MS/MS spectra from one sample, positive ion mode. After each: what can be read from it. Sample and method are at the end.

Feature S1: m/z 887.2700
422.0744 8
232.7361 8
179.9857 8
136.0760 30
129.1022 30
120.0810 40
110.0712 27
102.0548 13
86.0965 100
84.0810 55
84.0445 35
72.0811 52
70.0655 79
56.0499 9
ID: Fragments with one fitting formula: 86.0965 C5H12N+, 84.0810 C5H10N+, 70.0655 C4H8N+. Often a marker: 86.0965 (leucine or isoleucine immonium), 84.0810 (lysine or pipecolate immonium), 70.0655 (proline immonium); isomers are possible. Eluted at 5.5 min.

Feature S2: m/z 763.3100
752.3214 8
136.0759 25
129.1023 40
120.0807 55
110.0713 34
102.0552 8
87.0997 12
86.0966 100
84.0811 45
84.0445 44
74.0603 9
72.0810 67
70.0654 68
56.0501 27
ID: Fragments with one fitting formula: 86.0966 C5H12N+, 72.0810 C4H10N+, 70.0654 C4H8N+. Often a marker: 86.0966 (leucine or isoleucine immonium), 70.0654 (proline immonium); isomers are possible. Eluted at 4.8 min.

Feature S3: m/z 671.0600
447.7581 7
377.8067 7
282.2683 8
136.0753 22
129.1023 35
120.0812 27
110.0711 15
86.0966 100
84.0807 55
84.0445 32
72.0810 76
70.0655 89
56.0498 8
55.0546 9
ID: Fragments with one fitting formula: 86.0966 C5H12N+, 72.0810 C4H10N+, 70.0655 C4H8N+. Often a marker: 86.0966 (leucine or isoleucine immonium), 70.0655 (proline immonium); isomers are possible. Eluted at 4.4 min.

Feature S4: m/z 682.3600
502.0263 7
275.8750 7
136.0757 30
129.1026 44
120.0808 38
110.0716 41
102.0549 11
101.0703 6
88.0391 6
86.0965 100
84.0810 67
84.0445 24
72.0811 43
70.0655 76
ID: Fragments with one fitting formula: 86.0965 C5H12N+, 84.0810 C5H10N+, 70.0655 C4H8N+. Often a marker: 86.0965 (leucine or isoleucine immonium), 84.0810 (lysine or pipecolate immonium), 70.0655 (proline immonium); isomers are possible. Eluted at 4.0 min.

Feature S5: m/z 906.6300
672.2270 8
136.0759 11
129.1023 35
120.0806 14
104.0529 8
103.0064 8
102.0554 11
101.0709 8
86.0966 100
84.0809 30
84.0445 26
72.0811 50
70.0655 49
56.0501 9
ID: Fragments with one fitting formula: 86.0966 C5H12N+, 72.0811 C4H10N+, 70.0655 C4H8N+. Often a marker: 86.0966 (leucine or isoleucine immonium), 70.0655 (proline immonium); isomers are possible. Eluted at 5.7 min.

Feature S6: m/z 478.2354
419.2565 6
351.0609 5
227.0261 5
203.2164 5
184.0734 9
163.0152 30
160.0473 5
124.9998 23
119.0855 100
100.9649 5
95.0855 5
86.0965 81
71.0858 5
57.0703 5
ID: Fragments with one fitting formula: 119.0855 C9H11+, 86.0965 C5H12N+, 57.0703 C4H9+. Eluted at 6.6 min.

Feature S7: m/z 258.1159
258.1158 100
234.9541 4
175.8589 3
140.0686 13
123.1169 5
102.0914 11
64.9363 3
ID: Ion formula probably C12H20NO3S+. This ion alone may not settle the call. Eluted at 2.4 min.

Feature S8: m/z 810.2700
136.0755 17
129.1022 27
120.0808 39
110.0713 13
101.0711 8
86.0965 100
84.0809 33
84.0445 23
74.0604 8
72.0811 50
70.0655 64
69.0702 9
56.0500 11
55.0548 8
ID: Fragments with one fitting formula: 86.0965 C5H12N+, 72.0811 C4H10N+, 70.0655 C4H8N+. Often a marker: 86.0965 (leucine or isoleucine immonium), 70.0655 (proline immonium); isomers are possible. Eluted at 4.7 min.

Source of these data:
Source: Mus musculus
Mass spectrometer: Q Exactive
Preparation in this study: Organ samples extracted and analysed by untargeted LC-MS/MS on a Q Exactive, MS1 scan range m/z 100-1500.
Sex: female
Material: heart
Study: ABX 3D Mouse Plates 22-28
